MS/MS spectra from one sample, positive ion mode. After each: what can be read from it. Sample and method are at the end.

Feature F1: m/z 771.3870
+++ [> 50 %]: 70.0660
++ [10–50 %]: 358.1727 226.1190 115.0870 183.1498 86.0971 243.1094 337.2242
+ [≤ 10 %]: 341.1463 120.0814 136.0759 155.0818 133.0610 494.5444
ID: Low-mass fragments fit 136.0759 C8H10NO+, 120.0814 C8H10N+, 115.0870 C5H11N2O+, 86.0971 C5H12N+. Eluted at 10.3 min.

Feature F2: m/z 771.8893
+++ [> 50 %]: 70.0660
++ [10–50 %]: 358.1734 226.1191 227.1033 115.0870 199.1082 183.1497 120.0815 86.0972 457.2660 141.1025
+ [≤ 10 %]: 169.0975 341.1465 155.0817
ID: Low-mass fragments fit 169.0975 C8H13N2O2+, 155.0817 C7H11N2O2+, 141.1025 C7H13N2O+, 120.0815 C8H10N+, 115.0870 C5H11N2O+, 86.0972 C5H12N+. Eluted at 10.3 min.

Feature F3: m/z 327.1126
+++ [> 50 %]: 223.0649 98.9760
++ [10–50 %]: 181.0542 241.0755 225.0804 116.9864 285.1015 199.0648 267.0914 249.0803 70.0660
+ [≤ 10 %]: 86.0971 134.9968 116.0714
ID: Mass differences fit C2H2O to 285.1015, C2H4O2 to 267.0914, C6H10O4 to 181.0542. Low-mass fragments fit 86.0971 C5H12N+. Eluted at 10.3 min.

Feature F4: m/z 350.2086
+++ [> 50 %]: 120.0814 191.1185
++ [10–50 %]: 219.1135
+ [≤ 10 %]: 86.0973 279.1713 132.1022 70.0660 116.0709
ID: Tentatively Ala-Phe-Ile, CCC(C)C(NC(=O)C(Cc1ccccc1)NC(=O)C(C)N)C(=O)O or a related isomer (C18H27N3O4, [M+H]+). Eluted at 10.3 min.
Annotated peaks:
86.0973: C5H12N+
120.0814: C8H10N+
132.1022: C6H14NO2+
191.1185: C11H15N2O+
219.1135: C12H15N2O2+
279.1713: C15H23N2O3+
Ranked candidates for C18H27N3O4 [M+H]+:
Ala-Phe-Leu, CC(C)CC(NC(=O)C(Cc1ccccc1)NC(=O)C(C)N)C(=O)O (16%)
Ala-Phe-Ile, CCC(C)C(NC(=O)C(Cc1ccccc1)NC(=O)C(C)N)C(=O)O (12%)
not listed (72%)

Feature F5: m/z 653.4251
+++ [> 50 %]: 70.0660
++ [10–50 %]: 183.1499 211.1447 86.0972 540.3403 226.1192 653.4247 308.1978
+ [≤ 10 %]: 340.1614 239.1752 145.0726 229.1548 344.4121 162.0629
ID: C32H57N6O8+; most likely C32H56N6O8 as [M+H]+. No structure assigned. Eluted at 10.3 min.
Annotated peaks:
70.0660: C4H8N+
86.0972: C5H12N+
145.0726: C4H9N4O2+
183.1499: C10H19N2O+
211.1447: C11H19N2O2+
226.1192: C10H16N3O3+
229.1548: C11H21N2O3+
308.1978: C16H26N3O3+
540.3403: C26H46N5O7+
653.4247: C32H57N6O8+ precursor

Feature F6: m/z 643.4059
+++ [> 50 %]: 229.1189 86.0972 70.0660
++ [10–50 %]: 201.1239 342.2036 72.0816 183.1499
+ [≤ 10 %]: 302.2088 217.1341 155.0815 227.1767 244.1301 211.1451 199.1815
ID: C30H55N6O9+; most likely C30H54N6O9 as [M+H]+. No structure assigned. This scan alone may not settle the call. Eluted at 10.3 min.
Annotated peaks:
70.0660: C4H8N+
72.0816: C4H10N+
86.0972: C5H12N+
155.0815: C7H11N2O2+
183.1499: C10H19N2O+
199.1815: C11H23N2O+
201.1239: C9H17N2O3+
211.1451: C11H19N2O2+
217.1341: C13H17N2O+
227.1767: C12H23N2O2+
229.1189: C10H17N2O4+
244.1301: C10H18N3O4+
302.2088: C14H28N3O4+
342.2036: C16H28N3O5+

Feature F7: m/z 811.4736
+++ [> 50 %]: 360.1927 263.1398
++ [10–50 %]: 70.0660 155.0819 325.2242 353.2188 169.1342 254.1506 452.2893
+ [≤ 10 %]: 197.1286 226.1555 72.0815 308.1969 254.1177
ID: Best ion formula, uncertain: C41H63N8O9+. Eluted at 10.4 min.
Annotated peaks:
70.0660: C4H8N+
72.0815: C4H10N+
155.0819: C7H11N2O2+
169.1342: C9H17N2O+
197.1286: C10H17N2O2+
226.1555: C11H20N3O2+
254.1506: C12H20N3O3+
263.1398: C14H19N2O3+
360.1927: C19H26N3O4+
452.2893: C22H38N5O5+

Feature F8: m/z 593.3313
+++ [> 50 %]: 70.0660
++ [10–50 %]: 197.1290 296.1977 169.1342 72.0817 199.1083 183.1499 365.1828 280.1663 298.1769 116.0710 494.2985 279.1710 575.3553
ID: C28H45N6O8+; most likely C28H44N6O8 as [M+H]+. No structure assigned. Class: Polypeptides. This scan alone may not settle the call. Eluted at 10.4 min.
Annotated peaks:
70.0660: C4H8N+
72.0817: C4H10N+
116.0710: C5H10NO2+
169.1342: C9H17N2O+
183.1499: C10H19N2O+
197.1290: C10H17N2O2+
199.1083: C9H15N2O3+
279.1710: C15H23N2O3+
280.1663: C14H22N3O3+
296.1977: C15H26N3O3+
298.1769: C14H24N3O4+
365.1828: C17H25N4O5+
494.2985: C24H40N5O6+

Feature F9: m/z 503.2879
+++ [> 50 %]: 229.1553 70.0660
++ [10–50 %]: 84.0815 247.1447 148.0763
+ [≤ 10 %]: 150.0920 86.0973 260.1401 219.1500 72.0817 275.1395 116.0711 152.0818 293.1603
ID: Best ion formula, uncertain: C26H39N4O6+. Eluted at 10.4 min.
Annotated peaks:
70.0660: C4H8N+
72.0817: C4H10N+
84.0815: C5H10N+
86.0973: C5H12N+
148.0763: C9H10NO+
150.0920: C9H12NO+
219.1500: C13H19N2O+
229.1553: C11H21N2O3+
247.1447: C14H19N2O2+
260.1401: C14H18N3O2+
275.1395: C15H19N2O3+

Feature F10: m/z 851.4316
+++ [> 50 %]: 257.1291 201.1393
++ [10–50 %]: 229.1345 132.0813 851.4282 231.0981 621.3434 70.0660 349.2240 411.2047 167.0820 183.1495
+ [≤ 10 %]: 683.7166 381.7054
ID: Low-mass fragments fit 167.0820 C8H11N2O2+, 132.0813 C9H10N+. Eluted at 10.4 min.

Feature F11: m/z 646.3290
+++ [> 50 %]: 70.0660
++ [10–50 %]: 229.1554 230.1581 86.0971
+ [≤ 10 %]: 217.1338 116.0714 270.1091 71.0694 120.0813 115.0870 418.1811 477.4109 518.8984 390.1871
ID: C31H45N6O9+; most likely C31H44N6O9 as [M+H]+. No structure assigned. Class: Polypeptides. What was isolated is the M+1 isotope of that ion. Eluted at 10.4 min.

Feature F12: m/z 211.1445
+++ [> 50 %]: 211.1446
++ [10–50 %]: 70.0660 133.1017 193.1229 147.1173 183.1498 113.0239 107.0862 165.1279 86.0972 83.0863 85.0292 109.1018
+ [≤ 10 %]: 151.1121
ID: Best ion formula, uncertain: C11H19N2O2+. Eluted at 10.4 min.
Annotated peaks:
70.0660: C4H8N+
83.0863: C6H11+
85.0292: C4H5O2+
86.0972: C5H12N+
107.0862: C8H11+
109.1018: C8H13+
133.1017: C10H13+
151.1121: C10H15O+
183.1498: C10H19N2O+
211.1446: C11H19N2O2+ precursor

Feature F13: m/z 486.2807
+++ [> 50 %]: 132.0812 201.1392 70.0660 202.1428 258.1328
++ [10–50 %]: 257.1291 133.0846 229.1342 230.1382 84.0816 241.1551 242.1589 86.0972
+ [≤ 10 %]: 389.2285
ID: Best ion formula, uncertain: C26H37N4O5+. What was isolated is the M+1 isotope of that ion. Eluted at 10.4 min.

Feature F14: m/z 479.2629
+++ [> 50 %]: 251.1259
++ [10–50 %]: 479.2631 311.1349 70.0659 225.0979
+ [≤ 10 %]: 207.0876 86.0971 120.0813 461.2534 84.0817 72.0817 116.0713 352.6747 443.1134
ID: Low-mass fragments fit 120.0813 C8H10N+, 86.0971 C5H12N+. Eluted at 10.5 min.

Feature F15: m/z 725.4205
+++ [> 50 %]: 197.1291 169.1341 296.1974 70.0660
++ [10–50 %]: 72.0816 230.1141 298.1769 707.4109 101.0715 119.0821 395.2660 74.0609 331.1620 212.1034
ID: C33H57N8O10+; most likely C33H56N8O10 as [M+H]+. No structure assigned. Eluted at 10.5 min.
Annotated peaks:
70.0660: C4H8N+
72.0816: C4H10N+
74.0609: C3H8NO+
101.0715: C4H9N2O+
119.0821: C4H11N2O2+
169.1341: C9H17N2O+
197.1291: C10H17N2O2+
212.1034: C9H14N3O3+
230.1141: C9H16N3O4+
296.1974: C15H26N3O3+
298.1769: C14H24N3O4+
707.4109: C33H55N8O9+

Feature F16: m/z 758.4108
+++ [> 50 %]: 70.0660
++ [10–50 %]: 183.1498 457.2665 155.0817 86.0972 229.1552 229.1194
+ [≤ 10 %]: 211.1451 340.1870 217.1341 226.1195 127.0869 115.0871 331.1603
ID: C37H56N7O10+; most likely C37H55N7O10 as [M+H]+. No structure assigned. Class: Polypeptides. Eluted at 10.5 min.
Annotated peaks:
70.0660: C4H8N+
86.0972: C5H12N+
115.0871: C5H11N2O+
127.0869: C6H11N2O+
155.0817: C7H11N2O2+
183.1498: C10H19N2O+
211.1451: C11H19N2O2+
217.1341: C13H17N2O+
226.1195: C10H16N3O3+
229.1194: C10H17N2O4+
229.1552: C11H21N2O3+
331.1603: C12H27O10+
457.2665: C21H37N4O7+

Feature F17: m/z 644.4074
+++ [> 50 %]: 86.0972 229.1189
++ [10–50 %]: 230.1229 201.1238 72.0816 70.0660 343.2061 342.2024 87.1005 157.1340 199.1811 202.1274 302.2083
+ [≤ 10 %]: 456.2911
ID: Best ion formula, uncertain: C30H55N6O9+. What was isolated is the M+1 isotope of that ion. Eluted at 10.5 min.

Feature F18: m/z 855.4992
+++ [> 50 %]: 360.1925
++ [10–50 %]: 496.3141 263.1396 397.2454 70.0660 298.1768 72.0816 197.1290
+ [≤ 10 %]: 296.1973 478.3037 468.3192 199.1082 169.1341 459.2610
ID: Tentatively CC(C)C(NC(=O)C(NC(=O)C1CCCN1C(=O)C(N)C(C)O)C(C)C)C(=O)NC(C(=O)N1CCCC1C(=O)N1CCCC1C(=O)NC(Cc1ccccc1)C(=O)O)C(C)C or a related isomer (C43H66N8O10, [M+H]+). Eluted at 10.6 min.
Annotated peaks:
70.0660: C4H8N+
72.0816: C4H10N+
169.1341: C9H17N2O+
197.1290: C10H17N2O2+
199.1082: C9H15N2O3+
263.1396: C14H19N2O3+
296.1973: C15H26N3O3+
298.1768: C14H24N3O4+
360.1925: C19H26N3O4+
Ranked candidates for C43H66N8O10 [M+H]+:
CC(C)C(NC(=O)C(NC(=O)C1CCCN1C(=O)C(N)C(C)O)C(C)C)C(=O)NC(C(=O)N1CCCC1C(=O)N1CCCC1C(=O)NC(Cc1ccccc1)C(=O)O)C(C)C (63%)
not listed (37%)

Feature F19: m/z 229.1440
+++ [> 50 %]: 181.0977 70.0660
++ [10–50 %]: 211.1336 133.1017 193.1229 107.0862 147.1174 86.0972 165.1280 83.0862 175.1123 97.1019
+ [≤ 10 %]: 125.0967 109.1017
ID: Mass differences fit H2O to 211.1336, 2 H2O to 193.1229, CH2O2 + H2O to 165.1280, C6H10O4 to 83.0862. Low-mass fragments fit 165.1280 C11H17O+, 125.0967 C8H13O+, 109.1017 C8H13+, 107.0862 C8H11+, 97.1019 C7H13+, 86.0972 C5H12N+, 83.0862 C6H11+. Eluted at 10.6 min.

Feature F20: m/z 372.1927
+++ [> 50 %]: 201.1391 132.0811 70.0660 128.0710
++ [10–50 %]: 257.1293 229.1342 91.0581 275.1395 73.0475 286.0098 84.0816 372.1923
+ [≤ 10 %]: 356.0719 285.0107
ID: C20H26N3O4+; most likely C20H25N3O4 as [M+H]+. No structure assigned. Class: Carboxylic acids and derivatives. Eluted at 10.6 min.
Annotated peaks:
70.0660: C4H8N+
84.0816: C5H10N+
128.0710: C6H10NO2+
132.0811: C9H10N+
201.1391: C13H17N2+
229.1342: C14H17N2O+
257.1293: C15H17N2O2+
275.1395: C15H19N2O3+
372.1923: C20H26N3O4+ precursor
Ranked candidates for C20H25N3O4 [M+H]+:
O=C(O)C1CCCN1C(=O)C(Cc1ccccc1)N1CN2CCCC2C1=O (in silico) (10%)
not listed (90%)

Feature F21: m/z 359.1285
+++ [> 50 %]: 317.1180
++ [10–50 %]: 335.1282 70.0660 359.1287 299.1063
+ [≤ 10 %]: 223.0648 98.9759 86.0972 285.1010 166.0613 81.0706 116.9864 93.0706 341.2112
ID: Mass differences fit C2H2O to 317.1180. Low-mass fragments fit 86.0972 C5H12N+. Eluted at 10.6 min.

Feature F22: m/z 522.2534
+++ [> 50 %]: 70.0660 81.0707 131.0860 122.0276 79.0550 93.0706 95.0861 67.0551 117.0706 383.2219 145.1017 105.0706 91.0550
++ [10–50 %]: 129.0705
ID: Best ion formula, uncertain: C27H40NO7S+. Eluted at 10.6 min.
Annotated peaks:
67.0551: C5H7+
70.0660: C4H8N+
79.0550: C6H7+
81.0707: C6H9+
91.0550: C7H7+
93.0706: C7H9+
95.0861: C7H11+
105.0706: C8H9+
117.0706: C9H9+
122.0276: C3H8NO2S+
129.0705: C10H9+
131.0860: C10H11+
145.1017: C11H13+

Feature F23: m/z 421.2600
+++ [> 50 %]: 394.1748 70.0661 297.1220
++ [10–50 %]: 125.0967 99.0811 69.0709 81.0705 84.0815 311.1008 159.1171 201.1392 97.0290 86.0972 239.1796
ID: Low-mass fragments fit 159.1171 C12H15+, 125.0967 C8H13O+, 99.0811 C6H11O+, 97.0290 C5H5O2+, 86.0972 C5H12N+, 84.0815 C5H10N+, 81.0705 C6H9+. Possible markers: 86.0972 (leucine or isoleucine immonium), 84.0815 (lysine or pipecolate immonium). Eluted at 10.6 min.

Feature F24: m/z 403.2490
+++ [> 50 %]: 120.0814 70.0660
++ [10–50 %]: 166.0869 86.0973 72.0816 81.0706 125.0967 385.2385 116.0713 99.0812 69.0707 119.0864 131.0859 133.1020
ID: Mass differences fit H2O to 385.2385. Low-mass fragments fit 166.0869 C9H12NO2+, 133.1020 C10H13+, 131.0859 C10H11+, 125.0967 C8H13O+, 120.0814 C8H10N+, 119.0864 C9H11+, 116.0713 C5H10NO2+, 99.0812 C6H11O+, 81.0706 C6H9+. Possible markers: 120.0814 (phenylalanine immonium). Eluted at 10.6 min.

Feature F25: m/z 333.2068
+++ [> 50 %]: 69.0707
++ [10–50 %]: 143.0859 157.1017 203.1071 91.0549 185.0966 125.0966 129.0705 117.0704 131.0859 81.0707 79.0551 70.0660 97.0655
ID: Low-mass fragments fit 157.1017 C12H13+, 143.0859 C11H11+, 131.0859 C10H11+, 129.0705 C10H9+, 125.0966 C8H13O+, 117.0704 C9H9+, 97.0655 C6H9O+, 91.0549 C7H7+, 81.0707 C6H9+. Possible markers: 91.0549 (benzyl or tropylium). Eluted at 10.6 min.

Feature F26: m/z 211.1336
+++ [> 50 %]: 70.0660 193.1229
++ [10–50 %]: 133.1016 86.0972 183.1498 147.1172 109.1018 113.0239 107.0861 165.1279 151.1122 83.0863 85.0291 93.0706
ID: Mass differences fit H2O to 193.1229, CH2O2 to 165.1279, C2H4O2 to 151.1122, CH2O2 + H2O to 147.1172. Low-mass fragments fit 165.1279 C11H17O+, 151.1122 C10H15O+, 147.1172 C11H15+, 133.1016 C10H13+, 113.0239 C5H5O3+, 109.1018 C8H13+, 107.0861 C8H11+, 93.0706 C7H9+, 86.0972 C5H12N+, 85.0291 C4H5O2+, 83.0863 C6H11+. Possible markers: 86.0972 (leucine or isoleucine immonium). Eluted at 10.6 min.

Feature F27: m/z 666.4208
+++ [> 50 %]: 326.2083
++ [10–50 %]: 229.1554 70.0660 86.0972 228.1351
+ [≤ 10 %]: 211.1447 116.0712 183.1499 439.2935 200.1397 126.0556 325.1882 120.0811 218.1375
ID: Best ion formula, uncertain: C32H56N7O8+. Class: Polypeptides. Eluted at 10.6 min.
Annotated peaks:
70.0660: C4H8N+
86.0972: C5H12N+
116.0712: C5H10NO2+
183.1499: C10H19N2O+
211.1447: C11H19N2O2+
228.1351: C10H18N3O3+
229.1554: C11H21N2O3+
326.2083: C16H28N3O4+

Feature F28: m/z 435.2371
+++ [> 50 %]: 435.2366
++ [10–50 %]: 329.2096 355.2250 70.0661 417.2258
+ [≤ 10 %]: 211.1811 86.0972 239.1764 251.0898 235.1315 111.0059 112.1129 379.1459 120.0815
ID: Low-mass fragments fit 120.0815 C8H10N+, 112.1129 C7H14N+, 86.0972 C5H12N+. Possible markers: 86.0972 (leucine or isoleucine immonium). Eluted at 10.7 min.

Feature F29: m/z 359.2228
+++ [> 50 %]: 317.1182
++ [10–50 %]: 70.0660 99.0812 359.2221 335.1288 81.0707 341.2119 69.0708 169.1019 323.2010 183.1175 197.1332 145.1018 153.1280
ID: Mass differences fit H2O to 341.2119, 2 H2O to 323.2010. Low-mass fragments fit 169.1019 C13H13+, 153.1280 C10H17O+, 145.1018 C11H13+, 99.0812 C6H11O+. Eluted at 10.7 min.

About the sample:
Organism: Bacillus amyloliquefaciens
Instrument: Q Exactive
Preparation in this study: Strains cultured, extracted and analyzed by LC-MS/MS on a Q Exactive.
This injection: strain: GZYCT-4
Study: Tiny Earth JGI strains Batch 1
Keywords: Tiny Earth, JGI, Antibiotic Discovery
